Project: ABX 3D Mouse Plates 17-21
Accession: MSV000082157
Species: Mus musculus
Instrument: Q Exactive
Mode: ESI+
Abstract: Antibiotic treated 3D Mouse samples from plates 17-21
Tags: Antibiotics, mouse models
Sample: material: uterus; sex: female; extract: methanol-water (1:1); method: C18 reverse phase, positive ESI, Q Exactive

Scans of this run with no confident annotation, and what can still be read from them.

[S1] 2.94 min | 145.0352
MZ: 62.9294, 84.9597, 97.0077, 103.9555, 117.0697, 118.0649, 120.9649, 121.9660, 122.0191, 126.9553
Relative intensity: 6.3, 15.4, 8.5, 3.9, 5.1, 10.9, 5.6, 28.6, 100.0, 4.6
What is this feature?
Unassigned.

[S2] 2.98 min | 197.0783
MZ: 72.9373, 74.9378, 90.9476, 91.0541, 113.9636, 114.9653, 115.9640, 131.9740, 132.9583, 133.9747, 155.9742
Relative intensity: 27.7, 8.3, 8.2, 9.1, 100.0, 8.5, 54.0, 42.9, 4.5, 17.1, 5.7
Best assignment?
Likely inorganic or metal-containing ion. (p = 0.80)

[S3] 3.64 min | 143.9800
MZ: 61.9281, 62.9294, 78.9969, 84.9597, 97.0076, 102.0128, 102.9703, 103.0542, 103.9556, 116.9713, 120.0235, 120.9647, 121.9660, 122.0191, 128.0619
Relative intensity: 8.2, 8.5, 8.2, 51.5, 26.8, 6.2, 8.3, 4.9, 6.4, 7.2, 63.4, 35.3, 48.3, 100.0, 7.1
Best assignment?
Likely inorganic or metal-containing ion. (p = 0.80)

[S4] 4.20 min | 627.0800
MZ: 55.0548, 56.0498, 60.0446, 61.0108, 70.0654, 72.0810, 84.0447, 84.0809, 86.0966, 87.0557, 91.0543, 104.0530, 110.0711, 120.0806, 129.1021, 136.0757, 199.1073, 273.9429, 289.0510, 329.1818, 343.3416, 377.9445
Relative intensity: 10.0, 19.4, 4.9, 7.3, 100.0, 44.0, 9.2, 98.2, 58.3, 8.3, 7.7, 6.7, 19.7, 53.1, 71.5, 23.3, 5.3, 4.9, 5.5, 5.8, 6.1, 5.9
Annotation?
Fragments with one fitting formula: 136.0757 C8H10NO+, 129.1021 C6H13N2O+, 120.0806 C8H10N+, 110.0711 C5H8N3+, 91.0543 C7H7+, 87.0557 C3H7N2O+, 86.0966 C5H12N+, 84.0809 C5H10N+, 84.0447 C4H6NO+, 72.0810 C4H10N+, 70.0654 C4H8N+, 56.0498 C3H6N+, 55.0548 C4H7+.

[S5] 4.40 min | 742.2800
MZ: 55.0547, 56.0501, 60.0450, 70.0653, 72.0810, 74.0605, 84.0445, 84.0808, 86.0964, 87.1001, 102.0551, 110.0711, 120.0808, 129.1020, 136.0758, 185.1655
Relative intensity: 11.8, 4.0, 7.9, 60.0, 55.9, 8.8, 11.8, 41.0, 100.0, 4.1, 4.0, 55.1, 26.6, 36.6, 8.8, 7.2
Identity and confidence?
Fragments with one fitting formula: 136.0758 C8H10NO+, 129.1020 C6H13N2O+, 120.0808 C8H10N+, 110.0711 C5H8N3+, 86.0964 C5H12N+, 84.0808 C5H10N+, 84.0445 C4H6NO+, 74.0605 C3H8NO+, 72.0810 C4H10N+, 70.0653 C4H8N+, 60.0450 C2H6NO+, 55.0547 C4H7+.

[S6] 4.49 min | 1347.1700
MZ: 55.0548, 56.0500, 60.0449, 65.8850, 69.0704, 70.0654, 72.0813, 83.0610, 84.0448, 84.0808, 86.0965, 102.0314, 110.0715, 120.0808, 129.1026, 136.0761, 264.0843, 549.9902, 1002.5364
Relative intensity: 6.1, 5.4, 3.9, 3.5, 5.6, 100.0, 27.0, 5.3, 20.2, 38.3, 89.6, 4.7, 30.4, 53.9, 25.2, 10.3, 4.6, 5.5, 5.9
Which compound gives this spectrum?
Fragments with one fitting formula: 136.0761 C8H10NO+, 129.1026 C6H13N2O+, 120.0808 C8H10N+, 86.0965 C5H12N+, 84.0808 C5H10N+, 84.0448 C4H6NO+, 83.0610 C4H7N2+, 72.0813 C4H10N+, 70.0654 C4H8N+, 69.0704 C5H9+, 56.0500 C3H6N+, 55.0548 C4H7+.

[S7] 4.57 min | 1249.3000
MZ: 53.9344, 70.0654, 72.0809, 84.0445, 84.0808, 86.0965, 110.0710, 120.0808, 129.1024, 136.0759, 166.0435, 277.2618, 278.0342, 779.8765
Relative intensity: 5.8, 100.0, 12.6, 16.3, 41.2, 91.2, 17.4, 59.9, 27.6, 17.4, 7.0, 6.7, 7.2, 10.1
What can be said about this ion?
Fragments with one fitting formula: 136.0759 C8H10NO+, 129.1024 C6H13N2O+, 120.0808 C8H10N+, 110.0710 C5H8N3+, 86.0965 C5H12N+, 84.0808 C5H10N+, 84.0445 C4H6NO+, 72.0809 C4H10N+, 70.0654 C4H8N+.

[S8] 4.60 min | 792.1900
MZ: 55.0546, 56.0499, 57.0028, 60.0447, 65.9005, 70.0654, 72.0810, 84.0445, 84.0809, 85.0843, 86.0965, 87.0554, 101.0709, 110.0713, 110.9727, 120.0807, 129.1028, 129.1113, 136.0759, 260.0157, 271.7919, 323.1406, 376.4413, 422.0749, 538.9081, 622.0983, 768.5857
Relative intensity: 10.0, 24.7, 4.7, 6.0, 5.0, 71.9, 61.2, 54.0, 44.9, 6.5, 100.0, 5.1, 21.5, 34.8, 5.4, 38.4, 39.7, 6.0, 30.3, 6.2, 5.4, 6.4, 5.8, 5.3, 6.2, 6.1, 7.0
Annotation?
Fragments with one fitting formula: 136.0759 C8H10NO+, 129.1028 C6H13N2O+, 120.0807 C8H10N+, 110.0713 C5H8N3+, 101.0709 C4H9N2O+, 87.0554 C3H7N2O+, 86.0965 C5H12N+, 84.0809 C5H10N+, 84.0445 C4H6NO+, 72.0810 C4H10N+, 70.0654 C4H8N+, 60.0447 C2H6NO+, 56.0499 C3H6N+, 55.0546 C4H7+.
